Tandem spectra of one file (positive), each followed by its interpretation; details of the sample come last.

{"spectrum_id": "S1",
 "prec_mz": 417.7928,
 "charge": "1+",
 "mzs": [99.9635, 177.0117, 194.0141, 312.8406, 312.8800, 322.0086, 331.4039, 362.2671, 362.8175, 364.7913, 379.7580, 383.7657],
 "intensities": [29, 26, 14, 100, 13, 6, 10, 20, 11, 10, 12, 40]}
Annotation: Likely inorganic or metal-containing ion. Estimated probability 0.65. Retention time: 29 s.

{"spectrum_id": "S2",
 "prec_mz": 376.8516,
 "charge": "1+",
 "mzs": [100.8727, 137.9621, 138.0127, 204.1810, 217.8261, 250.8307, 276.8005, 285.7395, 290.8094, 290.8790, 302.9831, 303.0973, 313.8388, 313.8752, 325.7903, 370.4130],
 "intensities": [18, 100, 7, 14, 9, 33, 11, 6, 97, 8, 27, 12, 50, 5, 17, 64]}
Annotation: Likely inorganic or metal-containing ion. Estimated probability 0.65. Retention time: 31 s.

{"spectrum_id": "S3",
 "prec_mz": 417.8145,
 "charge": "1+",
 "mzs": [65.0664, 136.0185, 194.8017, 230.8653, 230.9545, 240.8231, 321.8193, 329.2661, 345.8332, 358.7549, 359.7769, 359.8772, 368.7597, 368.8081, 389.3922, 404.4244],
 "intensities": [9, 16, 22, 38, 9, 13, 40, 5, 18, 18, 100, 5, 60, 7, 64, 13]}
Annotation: Likely inorganic or metal-containing ion. Estimated probability 0.65. Retention time: 35 s.

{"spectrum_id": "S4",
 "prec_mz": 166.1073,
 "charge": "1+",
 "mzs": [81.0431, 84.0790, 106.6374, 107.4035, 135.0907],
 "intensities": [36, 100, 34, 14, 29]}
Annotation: Best ion formula, uncertain: C6H16NO4+. Retention time: 81 s.

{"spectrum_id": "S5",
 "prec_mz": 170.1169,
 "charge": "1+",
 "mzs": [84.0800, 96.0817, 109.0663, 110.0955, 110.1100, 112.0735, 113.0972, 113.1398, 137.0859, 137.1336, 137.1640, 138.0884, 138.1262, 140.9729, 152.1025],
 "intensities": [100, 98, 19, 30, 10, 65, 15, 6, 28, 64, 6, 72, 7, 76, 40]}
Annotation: Best ion formula, uncertain: C9H16NO2+. Much of the strong signal is not assigned to this ion. Retention time: 89 s.

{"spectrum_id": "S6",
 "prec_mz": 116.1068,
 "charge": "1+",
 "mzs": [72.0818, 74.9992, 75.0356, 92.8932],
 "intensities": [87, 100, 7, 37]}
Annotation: Composition C6H14NO+; not identified further. Much of the strong signal is not assigned to this ion. Retention time: 94 s.

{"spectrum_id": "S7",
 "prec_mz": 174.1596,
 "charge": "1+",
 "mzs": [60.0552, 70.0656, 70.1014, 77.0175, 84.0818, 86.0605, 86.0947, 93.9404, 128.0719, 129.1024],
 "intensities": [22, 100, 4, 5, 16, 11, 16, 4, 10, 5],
 "label": ["", "C4H8N+ (loss of C4H12N2O)", "", "", "", "C4H8NO+ (loss of C4H12N2)", "", "", "", "C6H13N2O+ (loss of C2H7N)"]}
Annotation: Best ion formula, uncertain: C8H20N3O+. Estimated probability 0.65. Retention time: 102 s.

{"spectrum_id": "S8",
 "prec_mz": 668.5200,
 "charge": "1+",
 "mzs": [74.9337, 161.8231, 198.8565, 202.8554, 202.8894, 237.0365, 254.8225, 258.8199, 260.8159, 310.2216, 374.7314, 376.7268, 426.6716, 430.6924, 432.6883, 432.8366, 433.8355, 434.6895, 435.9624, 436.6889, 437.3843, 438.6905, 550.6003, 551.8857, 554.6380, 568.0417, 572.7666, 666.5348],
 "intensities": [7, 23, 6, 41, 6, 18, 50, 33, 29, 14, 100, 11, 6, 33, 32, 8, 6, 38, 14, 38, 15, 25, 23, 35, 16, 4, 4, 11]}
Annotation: Likely inorganic or metal-containing ion. Estimated probability 0.65. Retention time: 108 s.

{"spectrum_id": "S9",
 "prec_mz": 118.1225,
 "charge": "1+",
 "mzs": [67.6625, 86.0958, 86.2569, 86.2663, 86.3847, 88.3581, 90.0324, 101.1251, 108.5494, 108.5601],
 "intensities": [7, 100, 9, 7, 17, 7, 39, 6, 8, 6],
 "label": ["", "C5H12N+ (loss of CH4O)", "", "", "", "", "", "", "", ""]}
Annotation: Likely formula C6H15NO ([M+H]+, ion C6H16NO+). Estimated probability 0.93. Retention time: 111 s.

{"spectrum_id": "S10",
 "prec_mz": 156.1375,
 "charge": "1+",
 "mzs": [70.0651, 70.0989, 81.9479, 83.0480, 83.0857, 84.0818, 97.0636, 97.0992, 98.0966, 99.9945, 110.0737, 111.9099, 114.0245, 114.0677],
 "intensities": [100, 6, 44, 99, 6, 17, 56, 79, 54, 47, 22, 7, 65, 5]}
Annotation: Best ion formula, uncertain: C9H18NO+. Retention time: 116 s.

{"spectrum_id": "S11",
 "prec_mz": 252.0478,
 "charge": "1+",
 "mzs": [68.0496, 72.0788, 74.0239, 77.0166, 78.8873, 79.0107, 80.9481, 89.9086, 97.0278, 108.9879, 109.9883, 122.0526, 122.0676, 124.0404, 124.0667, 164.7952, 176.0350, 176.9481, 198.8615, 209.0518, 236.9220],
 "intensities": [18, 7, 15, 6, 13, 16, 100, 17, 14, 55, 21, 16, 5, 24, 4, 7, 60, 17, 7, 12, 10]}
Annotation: Unassigned. Retention time: 133 s.

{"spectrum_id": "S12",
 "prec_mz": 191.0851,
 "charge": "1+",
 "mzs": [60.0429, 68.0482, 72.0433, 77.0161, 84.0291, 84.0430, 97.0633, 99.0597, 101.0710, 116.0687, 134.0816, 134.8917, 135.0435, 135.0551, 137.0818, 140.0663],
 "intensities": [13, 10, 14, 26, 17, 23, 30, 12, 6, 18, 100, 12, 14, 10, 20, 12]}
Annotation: No annotation. Retention time: 143 s.

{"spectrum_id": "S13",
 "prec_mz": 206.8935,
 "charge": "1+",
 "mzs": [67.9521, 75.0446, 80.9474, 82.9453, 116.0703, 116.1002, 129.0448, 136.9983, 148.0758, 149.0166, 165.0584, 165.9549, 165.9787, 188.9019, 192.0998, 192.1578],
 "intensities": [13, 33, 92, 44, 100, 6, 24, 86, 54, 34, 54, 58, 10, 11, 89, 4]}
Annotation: Unknown. Retention time: 144 s.

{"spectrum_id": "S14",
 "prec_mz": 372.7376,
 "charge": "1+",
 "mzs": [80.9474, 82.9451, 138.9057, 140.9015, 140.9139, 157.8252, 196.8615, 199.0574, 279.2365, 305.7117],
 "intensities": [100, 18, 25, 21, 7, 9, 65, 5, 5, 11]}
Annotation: Likely inorganic or metal-containing ion. Estimated probability 0.80. Retention time: 146 s.

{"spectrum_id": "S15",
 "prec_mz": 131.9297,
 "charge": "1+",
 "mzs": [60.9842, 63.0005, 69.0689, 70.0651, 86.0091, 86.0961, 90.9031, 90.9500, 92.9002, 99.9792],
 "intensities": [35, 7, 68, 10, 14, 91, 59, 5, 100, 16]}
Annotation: No confident match or formula. Retention time: 162 s.

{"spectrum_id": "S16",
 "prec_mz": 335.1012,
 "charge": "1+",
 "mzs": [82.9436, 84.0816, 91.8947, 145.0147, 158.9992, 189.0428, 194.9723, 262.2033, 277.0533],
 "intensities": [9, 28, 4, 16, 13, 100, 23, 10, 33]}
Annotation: Neutral losses: C6H10O4 to 189.0428. Retention time: 163 s.

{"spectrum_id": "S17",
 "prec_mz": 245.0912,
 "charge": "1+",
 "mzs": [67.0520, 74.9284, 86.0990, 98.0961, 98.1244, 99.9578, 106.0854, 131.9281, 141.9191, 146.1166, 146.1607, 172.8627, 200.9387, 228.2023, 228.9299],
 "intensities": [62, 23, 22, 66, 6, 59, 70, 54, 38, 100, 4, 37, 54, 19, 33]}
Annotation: Unassigned. Retention time: 168 s.

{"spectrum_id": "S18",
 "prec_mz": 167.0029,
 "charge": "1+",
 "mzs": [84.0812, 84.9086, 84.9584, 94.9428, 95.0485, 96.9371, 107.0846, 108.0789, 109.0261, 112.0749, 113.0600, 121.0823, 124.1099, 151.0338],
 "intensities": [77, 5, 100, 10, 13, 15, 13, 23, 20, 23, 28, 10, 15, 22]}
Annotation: Unassigned. Retention time: 168 s.

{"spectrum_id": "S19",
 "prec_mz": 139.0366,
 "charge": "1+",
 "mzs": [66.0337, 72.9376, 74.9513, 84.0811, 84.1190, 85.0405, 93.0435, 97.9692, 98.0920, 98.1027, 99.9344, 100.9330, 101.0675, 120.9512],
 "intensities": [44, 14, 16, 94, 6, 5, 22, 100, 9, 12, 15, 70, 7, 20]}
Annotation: Unassigned. Retention time: 175 s.

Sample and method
Source: Homo sapiens
Acquired on: 6540 Q-TOF LC/MS
Run details: material: MAIT cells (CD161+ TCR Va7.2+), intracellular extract; treatment: IL-12/IL-18 cytokines; time: 16 h
Project: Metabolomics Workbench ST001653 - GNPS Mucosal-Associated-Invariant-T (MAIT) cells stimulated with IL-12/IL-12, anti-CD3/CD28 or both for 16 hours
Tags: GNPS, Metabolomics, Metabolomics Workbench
